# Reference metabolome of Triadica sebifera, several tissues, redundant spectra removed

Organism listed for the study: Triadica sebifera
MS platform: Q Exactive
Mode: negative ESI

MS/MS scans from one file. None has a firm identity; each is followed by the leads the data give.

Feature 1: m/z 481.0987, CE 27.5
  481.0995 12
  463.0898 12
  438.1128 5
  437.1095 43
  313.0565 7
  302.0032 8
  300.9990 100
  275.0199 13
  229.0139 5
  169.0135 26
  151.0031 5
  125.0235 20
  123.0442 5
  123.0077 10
Ion C21H21O13-, likely [M-H]- of C21H22O13; structure open. Estimated probability 0.71.
Possible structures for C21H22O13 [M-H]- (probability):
  COCC(O)(COC)C1COC(=O)c2cc(O)c(O)c(O)c2-c2c(cc(O)c(O)c2O)C(=O)O1: 0.11
  O=C(O)Cc1cc(OC2OC(COC(=O)c3cc(O)c(O)c(O)c3)C(O)C(O)C2O)ccc1O: 0.07
  none of these: 0.82
Annotated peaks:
  481.0995: C21H21O13- (precursor)
  463.0898: C21H19O12-
  437.1095: C20H21O11-
  313.0565: C13H13O9-
  275.0199: C13H7O7-
  169.0135: C7H5O5-

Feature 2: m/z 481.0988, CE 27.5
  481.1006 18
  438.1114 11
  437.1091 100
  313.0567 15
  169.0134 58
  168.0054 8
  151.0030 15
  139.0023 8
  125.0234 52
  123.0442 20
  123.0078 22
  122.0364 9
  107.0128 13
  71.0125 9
Losses from the precursor: CO2 to 437.1091. Small ions: 122.0364 C5H4N3O-.

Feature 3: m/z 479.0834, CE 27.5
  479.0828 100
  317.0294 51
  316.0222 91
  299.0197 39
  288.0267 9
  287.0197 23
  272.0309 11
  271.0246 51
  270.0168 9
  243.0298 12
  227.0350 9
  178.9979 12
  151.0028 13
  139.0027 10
Likely Myricetin-3-O-galactoside, O=c1c(OC2OC(CO)C(O)C(O)C2O)c(-c2cc(O)c(O)c(O)c2)oc2cc(O)cc(O)c12 or a close isomer (C21H20O13, [M-H]-). Likely class: Flavonoids. Estimated probability 0.83.
Annotated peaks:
  479.0828: C21H19O13- (precursor)
  316.0222: C15H8O8-•
  243.0298: C13H7O5-
  227.0350: C13H7O4-

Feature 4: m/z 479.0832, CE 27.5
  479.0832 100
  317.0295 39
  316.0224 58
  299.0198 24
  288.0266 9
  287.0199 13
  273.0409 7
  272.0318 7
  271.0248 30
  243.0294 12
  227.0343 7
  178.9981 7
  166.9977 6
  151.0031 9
Likely Myricetin-3-O-galactoside, O=c1c(OC2OC(CO)C(O)C(O)C2O)c(-c2cc(O)c(O)c(O)c2)oc2cc(O)cc(O)c12 or a close isomer (C21H20O13, [M-H]-). Likely class: Flavonoids. Estimated probability 0.83.
Annotated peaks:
  479.0832: C21H19O13- (precursor)
  316.0224: C15H8O8-•
  273.0409: C14H9O6-
  243.0294: C13H7O5-
  227.0343: C13H7O4-

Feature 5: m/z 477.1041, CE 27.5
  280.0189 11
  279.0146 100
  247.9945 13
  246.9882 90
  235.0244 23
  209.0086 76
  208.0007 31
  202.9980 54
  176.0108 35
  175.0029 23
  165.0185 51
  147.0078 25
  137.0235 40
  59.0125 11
Ion C22H21O12-, likely [M-H]- of C22H22O12; structure open. Estimated probability 0.77.
Annotated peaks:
  279.0146: C12H7O8-
  235.0244: C11H7O6-
  209.0086: C9H5O6-
  165.0185: C8H5O4-

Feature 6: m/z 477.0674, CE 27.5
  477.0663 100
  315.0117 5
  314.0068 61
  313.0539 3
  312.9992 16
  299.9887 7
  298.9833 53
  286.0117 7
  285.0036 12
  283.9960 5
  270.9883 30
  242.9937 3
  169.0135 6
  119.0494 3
[M-H]- of C21H18O13; a weak lead is COc1c(OC2OC(CO)C(O)C(O)C2O)cc2c(=O)oc3c(O)c(O)cc4c(=O)oc1c2c34 or something close to it. Likely class: Tannins. Estimated probability 0.52.
Annotated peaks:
  477.0663: C21H17O13- (precursor)
  169.0135: C7H5O5-
  119.0494: C8H7O-

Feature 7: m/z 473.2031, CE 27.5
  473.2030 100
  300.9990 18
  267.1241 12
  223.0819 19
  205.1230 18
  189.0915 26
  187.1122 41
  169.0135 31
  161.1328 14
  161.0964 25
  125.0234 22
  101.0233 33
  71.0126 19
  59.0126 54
Ion C22H33O11-, likely [M-H]- of C22H34O11; structure open.

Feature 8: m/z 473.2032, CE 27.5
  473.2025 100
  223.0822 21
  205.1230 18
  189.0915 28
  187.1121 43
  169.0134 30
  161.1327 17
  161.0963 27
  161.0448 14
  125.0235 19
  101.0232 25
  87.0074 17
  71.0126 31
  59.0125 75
Ion C22H33O11-, likely [M-H]- of C22H34O11; structure open.

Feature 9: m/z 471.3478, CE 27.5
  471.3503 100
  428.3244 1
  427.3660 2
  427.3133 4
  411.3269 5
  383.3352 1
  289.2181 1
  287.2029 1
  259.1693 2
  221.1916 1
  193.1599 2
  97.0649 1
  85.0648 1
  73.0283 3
Ion formula C30H47O4-; adduct and structure open.

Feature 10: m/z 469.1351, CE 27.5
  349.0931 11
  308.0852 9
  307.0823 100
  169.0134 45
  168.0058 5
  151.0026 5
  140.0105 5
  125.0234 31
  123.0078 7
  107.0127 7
Reads as metal adduct ion. Estimated probability 0.55.

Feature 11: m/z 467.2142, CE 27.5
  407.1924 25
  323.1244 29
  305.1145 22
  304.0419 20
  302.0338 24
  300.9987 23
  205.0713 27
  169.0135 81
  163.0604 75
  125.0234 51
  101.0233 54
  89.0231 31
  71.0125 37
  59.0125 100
Candidate ion formulas, none certain: C21H31N4O8-, score 0.13. Losses from the precursor: C2H4O2 to 407.1924.

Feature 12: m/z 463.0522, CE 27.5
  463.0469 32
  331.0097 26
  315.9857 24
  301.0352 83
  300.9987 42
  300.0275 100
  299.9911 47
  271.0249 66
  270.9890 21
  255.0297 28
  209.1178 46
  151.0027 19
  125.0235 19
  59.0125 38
Losses from the precursor: C5H8O4 to 331.0097, C6H10O5 to 300.9987.

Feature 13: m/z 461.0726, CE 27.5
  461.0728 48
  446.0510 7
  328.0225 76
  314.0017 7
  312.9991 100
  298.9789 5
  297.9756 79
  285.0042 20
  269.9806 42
[M-H]- of C21H18O12; a weak lead is COc1c(O)cc2c(=O)oc3c(OC)c(OC4OCC(O)C(O)C4O)cc4c(=O)oc1c2c34 or something close to it. Likely class: Tannins. Estimated probability 0.52.
Possible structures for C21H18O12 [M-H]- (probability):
  COc1c(O)cc2c(=O)oc3c(OC)c(OC4OCC(O)C(O)C4O)cc4c(=O)oc1c2c34: 0.10
  COc1cc2c(=O)oc3c(OC)c(OC4OC(CO)C(O)C4O)cc4c(=O)oc(c1O)c2c34: 0.03
  none of these: 0.87

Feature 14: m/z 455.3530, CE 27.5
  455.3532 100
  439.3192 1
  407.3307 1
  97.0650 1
Ion C30H47O3-, likely [M-H]- of C30H48O3; structure open.

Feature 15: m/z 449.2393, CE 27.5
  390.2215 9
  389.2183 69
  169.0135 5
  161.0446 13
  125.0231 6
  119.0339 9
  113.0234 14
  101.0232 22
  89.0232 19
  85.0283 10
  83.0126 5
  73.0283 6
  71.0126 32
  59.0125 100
Tentative composition C21H37O10-. The call may need more than this one scan.

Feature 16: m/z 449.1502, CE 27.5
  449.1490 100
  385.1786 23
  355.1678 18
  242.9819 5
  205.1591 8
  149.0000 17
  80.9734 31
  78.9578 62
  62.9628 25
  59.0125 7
Ion C19H31O8P2-, likely [M-H]- of C19H32O8P2; structure open.

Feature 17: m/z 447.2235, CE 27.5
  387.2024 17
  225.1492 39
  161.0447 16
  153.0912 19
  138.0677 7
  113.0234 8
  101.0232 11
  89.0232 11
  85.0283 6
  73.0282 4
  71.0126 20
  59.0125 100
Tentative composition C21H35O10-. The call may need more than this one scan.

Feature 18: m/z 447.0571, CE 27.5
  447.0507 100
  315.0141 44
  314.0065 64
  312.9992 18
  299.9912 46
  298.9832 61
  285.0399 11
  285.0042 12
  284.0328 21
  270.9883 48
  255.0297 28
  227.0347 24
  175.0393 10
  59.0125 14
Losses from the precursor: C5H8O4 to 315.0141, C6H10O5 to 285.0042.

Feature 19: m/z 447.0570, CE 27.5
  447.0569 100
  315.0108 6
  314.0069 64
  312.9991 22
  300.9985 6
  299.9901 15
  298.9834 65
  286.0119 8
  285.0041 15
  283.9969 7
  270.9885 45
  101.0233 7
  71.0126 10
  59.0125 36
[M-H]- of C20H16O12; a weak lead is COc1c(OC2OCC(O)C(O)C2O)cc2c(=O)oc3c(O)c(O)cc4c(=O)oc1c2c34 or something close to it. Estimated probability 0.51.

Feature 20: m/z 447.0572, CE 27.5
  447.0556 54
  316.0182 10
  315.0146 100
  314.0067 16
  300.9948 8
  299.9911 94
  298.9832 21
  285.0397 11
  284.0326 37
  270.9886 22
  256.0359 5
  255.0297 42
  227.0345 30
[M-H]- of C20H16O12; a weak lead is COc1c(OC2OCC(O)C(O)C2O)cc2c(=O)oc3c(O)c(O)cc4c(=O)oc1c2c34 or something close to it. Estimated probability 0.51.
Annotated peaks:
  447.0556: C20H15O12- (precursor)
  284.0326: C15H8O6-•
  227.0345: C13H7O4-

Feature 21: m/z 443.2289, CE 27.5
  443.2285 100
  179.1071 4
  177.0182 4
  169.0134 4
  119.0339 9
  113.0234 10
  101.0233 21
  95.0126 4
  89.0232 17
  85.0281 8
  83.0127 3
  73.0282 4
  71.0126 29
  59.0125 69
Tentative composition C22H35O9-.

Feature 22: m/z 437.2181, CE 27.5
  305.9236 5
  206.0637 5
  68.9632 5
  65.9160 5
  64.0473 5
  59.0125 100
Tentative composition C23H33O8-.

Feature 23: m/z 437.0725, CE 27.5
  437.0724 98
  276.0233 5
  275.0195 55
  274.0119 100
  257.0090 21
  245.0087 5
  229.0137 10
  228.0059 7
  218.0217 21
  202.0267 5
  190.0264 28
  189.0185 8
[M-H]- of C19H18O12; a weak lead is O=c1c2cc(O)c(O)cc2oc2cc(O)c(OC3OC(CO)C(O)C(O)C3O)c(O)c12 or something close to it. Likely class: Benzopyrans. Estimated probability 0.51.
Annotated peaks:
  437.0724: C19H17O12- (precursor)
  275.0195: C13H7O7-
  218.0217: C11H6O5-•
  190.0264: C10H6O4-•

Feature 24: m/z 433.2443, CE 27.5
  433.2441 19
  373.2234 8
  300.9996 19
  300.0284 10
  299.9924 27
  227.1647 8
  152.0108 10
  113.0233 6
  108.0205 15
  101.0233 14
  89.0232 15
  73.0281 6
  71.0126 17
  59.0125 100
Ion C21H37O9-, likely [M-H]- of C21H38O9; structure open.

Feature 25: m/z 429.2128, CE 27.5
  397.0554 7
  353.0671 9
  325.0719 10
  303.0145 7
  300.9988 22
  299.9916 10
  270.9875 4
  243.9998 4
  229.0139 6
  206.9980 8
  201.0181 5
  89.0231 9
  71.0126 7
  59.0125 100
Ion C21H33O9-, likely [M-H]- of C21H34O9; structure open.

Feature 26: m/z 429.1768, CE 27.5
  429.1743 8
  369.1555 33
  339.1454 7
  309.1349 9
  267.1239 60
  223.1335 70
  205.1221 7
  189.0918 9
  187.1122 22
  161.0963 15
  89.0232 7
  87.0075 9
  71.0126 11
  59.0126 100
Ion formula C20H29O10-; adduct and structure open. Estimated probability 1.00.
Annotated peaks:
  429.1743: C20H29O10- (precursor)
  369.1555: C18H25O8-
  339.1454: C17H23O7-
  309.1349: C16H21O6-
  267.1239: C14H19O5-
  223.1335: C13H19O3-
  189.0918: C12H13O2-
  187.1122: C13H15O-

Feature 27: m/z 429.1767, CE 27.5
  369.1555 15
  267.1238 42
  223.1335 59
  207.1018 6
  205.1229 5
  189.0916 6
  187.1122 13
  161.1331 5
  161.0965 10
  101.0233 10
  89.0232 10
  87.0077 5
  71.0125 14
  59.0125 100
Losses from the precursor: C2H4O2 to 369.1555, C6H10O5 to 267.1238.

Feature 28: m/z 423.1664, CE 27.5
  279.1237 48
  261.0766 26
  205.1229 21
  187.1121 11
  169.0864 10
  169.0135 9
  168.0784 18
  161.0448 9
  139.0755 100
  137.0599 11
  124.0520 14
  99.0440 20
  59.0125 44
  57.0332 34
Small ions: 168.0784 C7H10N3O2-, 124.0520 C5H6N3O-.

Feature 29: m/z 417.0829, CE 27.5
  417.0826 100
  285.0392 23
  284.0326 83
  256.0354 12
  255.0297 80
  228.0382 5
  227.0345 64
Likely Juglanin, O=c1c(OC2OC(CO)C(O)C2O)c(-c2ccc(O)cc2)oc2cc(O)cc(O)c12 or a close isomer (C20H18O10, [M-H]-). Likely class: Flavonoids. Estimated probability 0.85.
Possible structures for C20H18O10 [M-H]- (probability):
  Juglanin, O=c1c(OC2OC(CO)C(O)C2O)c(-c2ccc(O)cc2)oc2cc(O)cc(O)c12: 0.20
  Kaempferol-3-O-arabinoside, O=c1c(OC2OCC(O)C(O)C2O)c(-c2ccc(O)cc2)oc2cc(O)cc(O)c12: 0.14
  none of these: 0.66
Annotated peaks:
  417.0826: C20H17O10- (precursor)
  284.0326: C15H8O6-•
  227.0345: C13H7O4-
